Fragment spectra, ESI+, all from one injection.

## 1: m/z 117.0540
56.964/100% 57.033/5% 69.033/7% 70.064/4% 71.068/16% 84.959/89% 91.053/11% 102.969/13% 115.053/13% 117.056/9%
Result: Tentative composition C5H9O3+. This spectrum alone may not be enough to confirm it. Some main peaks are unassigned, so the spectrum may be mixed. RT 163 s.

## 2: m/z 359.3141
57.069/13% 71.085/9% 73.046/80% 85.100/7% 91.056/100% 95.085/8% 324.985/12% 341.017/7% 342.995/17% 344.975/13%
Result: Composition C21H43O4+; not identified further. Some main peaks are unassigned, so the spectrum may be mixed. RT 166 s.

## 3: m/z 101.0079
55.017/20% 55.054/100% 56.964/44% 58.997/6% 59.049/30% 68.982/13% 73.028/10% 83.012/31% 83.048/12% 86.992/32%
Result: Neutral losses: CH4O to 68.982. No formula scored well. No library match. RT 164 s.

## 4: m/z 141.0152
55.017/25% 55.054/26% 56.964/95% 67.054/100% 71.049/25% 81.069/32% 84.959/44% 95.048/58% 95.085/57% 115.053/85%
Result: Tentative composition C6H5O4+. Some main peaks are unassigned, so the spectrum may be mixed. RT 163 s.

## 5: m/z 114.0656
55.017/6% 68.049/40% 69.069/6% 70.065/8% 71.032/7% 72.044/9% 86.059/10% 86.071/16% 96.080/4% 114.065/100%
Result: C4H8N3O+; most likely C4H7N3O as [M+H]+. No structure assigned. RT 165 s.

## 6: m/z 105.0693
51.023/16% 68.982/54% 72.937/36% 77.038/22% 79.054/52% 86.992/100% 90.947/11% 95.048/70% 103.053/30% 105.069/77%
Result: Tentative composition C8H9+. Possibly formed in the source. RT 165 s.

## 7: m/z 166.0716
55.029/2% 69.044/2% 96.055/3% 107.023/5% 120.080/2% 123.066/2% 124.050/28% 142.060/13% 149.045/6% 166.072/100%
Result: Tentatively 7-MeG, Cn1cnc2nc(N)nc(O)c21 (C6H7N5O, [M+H]+). Likely class: Imidazopyrimidines. RT 163 s.
Assigned peaks: 166.072 C6H8N5O+ (precursor) | 149.045 C6H5N4O+ (NH3 lost) | 124.050 C5H6N3O+ (CH2N2 lost) | 123.066 C5H7N4+ (HNCO lost) | 107.023 C5H3N2O+ (CH5N3 lost) | 96.055 C4H6N3+ (C2H2N2O lost) | 69.044 C3H5N2+ (C3H3N3O lost) | 55.029 C2H3N2+
Possible structures for C6H7N5O [M+H]+ (probability): 7-MeG, Cn1cnc2nc(N)nc(O)c21, p=68% | 9-Methylguanine, Cn1cnc2c(O)nc(N)nc21, p=6% | not listed, p=26%

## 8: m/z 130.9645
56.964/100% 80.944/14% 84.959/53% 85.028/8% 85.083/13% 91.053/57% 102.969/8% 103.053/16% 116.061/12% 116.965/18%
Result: Neutral losses: CH2O2 to 84.959, C2H2O3 to 56.964. No formula scored well. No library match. RT 163 s.

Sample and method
Organism: Homo sapiens
Instrument: Orbitrap Fusion Lumos
Group: suite 3 material A
Material: plasma (NIST RM 8231 suite)
Extract: cold ethanol protein precipitation
Method: C18 HSS T3, positive mode
Study: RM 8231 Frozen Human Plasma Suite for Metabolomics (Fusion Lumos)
